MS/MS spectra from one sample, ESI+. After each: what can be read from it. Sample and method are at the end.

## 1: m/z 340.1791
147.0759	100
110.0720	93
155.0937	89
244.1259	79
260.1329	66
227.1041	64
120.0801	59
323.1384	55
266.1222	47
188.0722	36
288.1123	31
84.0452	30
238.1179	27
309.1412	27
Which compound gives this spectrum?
Best ion formula, uncertain: C18H22N5O2+. This scan alone may not settle the call. It comes off at 55 s.

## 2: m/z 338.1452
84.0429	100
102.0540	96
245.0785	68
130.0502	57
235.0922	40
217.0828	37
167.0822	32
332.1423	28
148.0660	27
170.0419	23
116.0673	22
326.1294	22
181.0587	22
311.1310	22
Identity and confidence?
Small ions: 130.0502 C5H8NO3+, 102.0540 C4H8NO2+. It comes off at 73 s.

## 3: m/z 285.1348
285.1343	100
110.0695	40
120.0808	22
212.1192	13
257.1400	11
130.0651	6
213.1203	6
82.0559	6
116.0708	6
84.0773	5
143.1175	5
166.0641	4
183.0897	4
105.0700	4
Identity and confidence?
Neutral losses: CO to 257.1400. Best ion formula, uncertain: C15H17N4O2+. It comes off at 49 s.

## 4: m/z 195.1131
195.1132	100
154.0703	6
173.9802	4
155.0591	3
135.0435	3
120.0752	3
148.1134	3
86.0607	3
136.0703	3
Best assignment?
Best ion formula, uncertain: C10H15N2O2+. This scan alone may not settle the call. It comes off at 56 s.

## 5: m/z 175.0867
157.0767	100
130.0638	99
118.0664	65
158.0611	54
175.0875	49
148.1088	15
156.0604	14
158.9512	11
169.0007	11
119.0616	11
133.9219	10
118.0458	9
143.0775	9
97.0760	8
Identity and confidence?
Neutral losses: H2O to 157.0767, CH3NO to 130.0638. Likely formula C10H10N2O ([M+H]+, ion C10H11N2O+). This scan alone may not settle the call. It comes off at 47 s.
Chance of each structure for C10H10N2O [M+H]+: 2-amino-1-(1H-indol-3-yl)ethanone, NCC(=O)c1c[nH]c2ccccc12: 0.31; not listed: 0.69

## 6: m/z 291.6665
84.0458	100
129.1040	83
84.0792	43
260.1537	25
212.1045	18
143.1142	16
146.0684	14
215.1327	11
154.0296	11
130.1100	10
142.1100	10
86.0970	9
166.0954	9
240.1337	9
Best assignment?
Small ions: 86.0970 C5H12N+. It comes off at 48 s.

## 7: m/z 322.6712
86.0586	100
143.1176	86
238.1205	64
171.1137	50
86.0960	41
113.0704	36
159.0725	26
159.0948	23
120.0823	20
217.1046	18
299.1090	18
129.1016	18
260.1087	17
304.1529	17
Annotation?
Small ions: 113.0704 C5H9N2O+, 86.0960 C5H12N+, 86.0586 C4H8NO+. It comes off at 37 s.

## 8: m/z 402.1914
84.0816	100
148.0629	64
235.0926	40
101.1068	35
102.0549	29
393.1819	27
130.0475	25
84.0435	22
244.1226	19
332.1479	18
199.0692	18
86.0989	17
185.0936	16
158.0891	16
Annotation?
Small ions: 102.0549 C4H8NO2+, 101.1068 C5H13N2+, 84.0816 C5H10N+. It comes off at 43 s.

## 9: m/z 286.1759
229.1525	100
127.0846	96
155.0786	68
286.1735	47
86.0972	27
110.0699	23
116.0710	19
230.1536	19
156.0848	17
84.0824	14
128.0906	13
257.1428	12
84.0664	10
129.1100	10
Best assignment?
Composition C13H24N3O4+; not identified further. This scan alone may not settle the call. It comes off at 55 s.

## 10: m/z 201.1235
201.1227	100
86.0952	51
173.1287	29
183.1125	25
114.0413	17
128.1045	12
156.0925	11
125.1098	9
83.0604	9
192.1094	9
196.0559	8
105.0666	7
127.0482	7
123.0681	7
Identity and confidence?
Neutral losses: H2O to 183.1125, CO to 173.1287. Likely formula C9H16N2O3 ([M+H]+, ion C9H17N2O3+). It comes off at 38 s.
Chance of each structure for C9H16N2O3 [M+H]+: CC(C)CC1N=C(O)C(CO)N=C1O: 0.28; Cyclo-(Ile-Ser), CCC(C)C1NC(=O)C(CO)NC1=O: 0.12; 2-(ethenylcarbamoylamino)-4-methylpentanoic acid, C=CNC(=O)NC(CC(C)C)C(=O)O: 0.05; not listed: 0.55

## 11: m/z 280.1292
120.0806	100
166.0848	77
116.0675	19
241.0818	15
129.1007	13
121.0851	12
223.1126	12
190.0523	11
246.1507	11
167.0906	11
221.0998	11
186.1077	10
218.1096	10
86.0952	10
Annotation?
Likely formula C13H17N3O4 ([M+H]+, ion C13H18N3O4+). This scan alone may not settle the call. It comes off at 57 s.
Chance of each structure for C13H17N3O4 [M+H]+: Gly-Gly-Phe, NCC(=O)NCC(=O)NC(Cc1ccccc1)C(=O)O: 0.11; asparaginyl-phenylalanine, NC(=O)CC(N)C(=O)NC(Cc1ccccc1)C(=O)O: 0.05; not listed: 0.84

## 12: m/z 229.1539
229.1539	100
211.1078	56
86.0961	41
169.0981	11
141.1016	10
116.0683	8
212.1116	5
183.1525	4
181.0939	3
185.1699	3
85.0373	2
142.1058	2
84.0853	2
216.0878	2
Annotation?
Composition C11H21N2O3+; not identified further. This scan alone may not settle the call. It comes off at 42 s.

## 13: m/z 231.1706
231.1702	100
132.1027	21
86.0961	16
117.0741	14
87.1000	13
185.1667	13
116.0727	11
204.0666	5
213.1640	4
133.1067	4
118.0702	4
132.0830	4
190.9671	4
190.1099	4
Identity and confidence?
Composition C11H23N2O3+; not identified further. This scan alone may not settle the call. It comes off at 61 s.

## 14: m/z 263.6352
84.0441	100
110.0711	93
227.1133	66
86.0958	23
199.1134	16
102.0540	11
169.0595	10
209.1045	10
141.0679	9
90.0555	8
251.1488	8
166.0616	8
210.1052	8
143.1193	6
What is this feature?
Unassigned. It comes off at 41 s.

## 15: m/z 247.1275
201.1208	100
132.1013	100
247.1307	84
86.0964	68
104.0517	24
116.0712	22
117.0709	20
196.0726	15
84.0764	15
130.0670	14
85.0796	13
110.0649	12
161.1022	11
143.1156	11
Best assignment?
Neutral losses: CH2O2 to 201.1208. Small ions: 116.0712 C5H10NO2+, 86.0964 C5H12N+. It comes off at 42 s.

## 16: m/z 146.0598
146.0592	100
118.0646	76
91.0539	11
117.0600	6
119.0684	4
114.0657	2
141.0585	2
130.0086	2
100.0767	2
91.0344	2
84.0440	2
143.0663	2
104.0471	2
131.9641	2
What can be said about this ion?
Neutral losses: CO to 118.0646. Composition C9H8NO+; not identified further. This scan alone may not settle the call. It comes off at 53 s.

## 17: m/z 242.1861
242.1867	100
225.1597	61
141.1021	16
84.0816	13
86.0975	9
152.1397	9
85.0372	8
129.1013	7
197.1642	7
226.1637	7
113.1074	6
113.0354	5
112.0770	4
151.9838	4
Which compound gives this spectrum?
Neutral losses: NH3 to 225.1597, CH3NO to 197.1642. Likely formula C12H23N3O2 ([M+H]+, ion C12H24N3O2+). It comes off at 36 s.
Chance of each structure for C12H23N3O2 [M+H]+: 3-(4-aminobutyl)-6-(2-methylpropyl)piperazine-2,5-dione, CC(C)CC1NC(=O)C(CCCCN)NC1=O: 0.40; 3-(4-aminobutyl)-6-[(2S)-butan-2-yl]piperazine-2,5-dione, CCC(C)C1NC(=O)C(CCCCN)NC1=O (in silico): 0.10; not listed: 0.50

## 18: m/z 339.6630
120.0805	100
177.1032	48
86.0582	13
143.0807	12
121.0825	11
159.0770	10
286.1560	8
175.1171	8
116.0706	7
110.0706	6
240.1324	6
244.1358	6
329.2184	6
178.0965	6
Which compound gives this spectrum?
Small ions: 120.0805 C8H10N+, 116.0706 C5H10NO2+. It comes off at 63 s.

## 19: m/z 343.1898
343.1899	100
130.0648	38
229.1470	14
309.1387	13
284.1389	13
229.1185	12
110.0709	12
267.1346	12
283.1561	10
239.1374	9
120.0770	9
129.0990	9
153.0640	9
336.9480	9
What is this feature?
Small ions: 130.0648 C9H8N+. It comes off at 60 s.

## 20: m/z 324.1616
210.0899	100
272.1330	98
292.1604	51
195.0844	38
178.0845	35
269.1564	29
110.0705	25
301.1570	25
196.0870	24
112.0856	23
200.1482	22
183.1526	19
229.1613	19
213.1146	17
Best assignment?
Best ion formula, uncertain: C20H22NO3+. This scan alone may not settle the call. Some main peaks are unassigned, so the spectrum may be mixed. It comes off at 54 s.

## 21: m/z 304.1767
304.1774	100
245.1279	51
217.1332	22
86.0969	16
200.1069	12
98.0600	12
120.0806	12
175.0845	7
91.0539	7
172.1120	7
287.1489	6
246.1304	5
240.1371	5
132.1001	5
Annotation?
Neutral losses: NH3 to 287.1489. Likely N=C(N)NCCCC1NC(=O)C(Cc2ccccc2)NC1=O or a close isomer (C15H21N5O2, [M+H]+). It comes off at 50 s.
Chance of each structure for C15H21N5O2 [M+H]+: N=C(N)NCCCC1NC(=O)C(Cc2ccccc2)NC1=O: 0.76; not listed: 0.24

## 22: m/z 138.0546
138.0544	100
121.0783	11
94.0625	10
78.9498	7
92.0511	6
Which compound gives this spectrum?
Composition C7H8NO2+; not identified further. It comes off at 44 s.

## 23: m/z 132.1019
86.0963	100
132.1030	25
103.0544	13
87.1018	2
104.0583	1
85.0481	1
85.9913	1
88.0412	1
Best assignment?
Neutral losses: CH2O2 to 86.0963. Tentatively Leucine, CC(C)CC(N)C(=O)O or a related isomer (C6H13NO2, [M+H]+). It comes off at 32 s.
Chance of each structure for C6H13NO2 [M+H]+: Leucine, CC(C)CC(N)C(=O)O: 0.30; Isoleucine, CCC(C)C(N)C(=O)O: 0.05; not listed: 0.65

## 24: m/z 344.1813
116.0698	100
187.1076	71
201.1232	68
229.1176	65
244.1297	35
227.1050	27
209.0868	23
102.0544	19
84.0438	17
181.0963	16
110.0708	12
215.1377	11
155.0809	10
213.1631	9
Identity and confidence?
Neutral losses: C5H7NO3 to 215.1377. Tentatively Glu-Val-Pro, CC(C)C(NC(=O)C(N)CCC(=O)O)C(=O)N1CCCC1C(=O)O or a related isomer (C15H25N3O6, [M+H]+). It comes off at 34 s.
Chance of each structure for C15H25N3O6 [M+H]+: Glu-Val-Pro, CC(C)C(NC(=O)C(N)CCC(=O)O)C(=O)N1CCCC1C(=O)O: 0.36; Val-Glu-Pro, CC(C)C(N)C(=O)NC(CCC(=O)O)C(=O)N1CCCC1C(=O)O: 0.03; not listed: 0.61

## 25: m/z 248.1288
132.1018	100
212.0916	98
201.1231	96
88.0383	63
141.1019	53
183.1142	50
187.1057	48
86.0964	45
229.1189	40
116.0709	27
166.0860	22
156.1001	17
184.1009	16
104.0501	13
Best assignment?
Small ions: 116.0709 C5H10NO2+, 88.0383 C3H6NO2+, 86.0964 C5H12N+. It comes off at 37 s.

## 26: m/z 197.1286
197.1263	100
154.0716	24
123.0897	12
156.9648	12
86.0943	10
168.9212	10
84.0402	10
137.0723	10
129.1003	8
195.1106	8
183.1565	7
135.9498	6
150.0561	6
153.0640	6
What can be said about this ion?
Best ion formula, uncertain: C10H17N2O2+. This scan alone may not settle the call. It comes off at 68 s.

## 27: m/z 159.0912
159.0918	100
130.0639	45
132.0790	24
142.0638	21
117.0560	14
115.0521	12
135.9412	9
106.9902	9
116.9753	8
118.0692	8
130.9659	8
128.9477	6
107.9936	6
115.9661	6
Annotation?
Neutral losses: NH3 to 142.0638, HCN to 132.0790. Likely formula C10H10N2 ([M+H]+, ion C10H11N2+). It comes off at 54 s.

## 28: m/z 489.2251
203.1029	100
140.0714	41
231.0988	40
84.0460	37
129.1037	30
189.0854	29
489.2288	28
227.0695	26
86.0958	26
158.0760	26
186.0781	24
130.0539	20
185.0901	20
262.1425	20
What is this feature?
Small ions: 140.0714 C7H10NO2+, 86.0958 C5H12N+. It comes off at 49 s.

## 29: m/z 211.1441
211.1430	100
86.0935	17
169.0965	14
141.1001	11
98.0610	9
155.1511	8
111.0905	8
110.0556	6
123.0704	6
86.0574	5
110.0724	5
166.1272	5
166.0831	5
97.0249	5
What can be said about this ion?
Neutral losses: C3H6 to 169.0965. Likely formula C11H18N2O2 ([M+H]+, ion C11H19N2O2+). It comes off at 43 s.

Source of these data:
Study organism: Homo sapiens
MS platform: maXis
Sample metadata: method: C18 reverse phase, positive ESI, maXis Impact HD; material: culture supernatant; setting: anaerobic; strain: Lactobacillus gasseri EX336960VC01; extract: SPE, 100% methanol elution; medium: reinforced clostridial medium
Study: HMP cultures full set
Keywords: bacteria, cultures, gut
